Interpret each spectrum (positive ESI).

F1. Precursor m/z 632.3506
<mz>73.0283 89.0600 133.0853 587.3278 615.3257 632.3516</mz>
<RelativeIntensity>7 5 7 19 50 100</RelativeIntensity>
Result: Neutral losses: NH3 to 615.3257, CH3NO to 587.3278. Fragments with one fitting formula: 89.0600 C4H9O2+, 73.0283 C3H5O2+.

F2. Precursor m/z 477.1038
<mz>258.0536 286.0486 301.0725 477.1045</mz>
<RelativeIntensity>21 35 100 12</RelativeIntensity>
<ion>"C14H10O5+•" "C15H10O6+•" "C16H13O6+" "C22H21O12+ precursor"</ion>
Result: [M+H]+ of C22H20O12; a weak lead is Chrysoeriol glucuronide, COc1cc(-c2cc(=O)c3c(O)cc(OC4OC(C(=O)O)C(O)C(O)C4O)cc3o2)ccc1O or something close to it. Likely class: Flavonoids. Confidence 0.52.
Ranked candidates for C22H20O12 [M+H]+: Chrysoeriol glucuronide, COc1cc(-c2cc(=O)c3c(O)cc(OC4OC(C(=O)O)C(O)C(O)C4O)cc3o2)ccc1O (26%); Diosmetin 7-glucuronide, COc1ccc(-c2cc(=O)c3c(O)cc(OC4OC(C(=O)O)C(O)C(O)C4O)cc3o2)cc1O (17%); other (57%)

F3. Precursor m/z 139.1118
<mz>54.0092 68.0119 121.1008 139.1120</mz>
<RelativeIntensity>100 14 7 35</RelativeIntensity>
<ion>"" "" "C9H13+ loss of H2O" "C9H15O+ precursor"</ion>
Result: Ion C9H15O+, likely [M+H]+ of C9H14O; structure open. Confidence 0.71.
Ranked candidates for C9H14O [M+H]+: CC(=O)C1CC=C(C)CC1 (26%); other (74%)
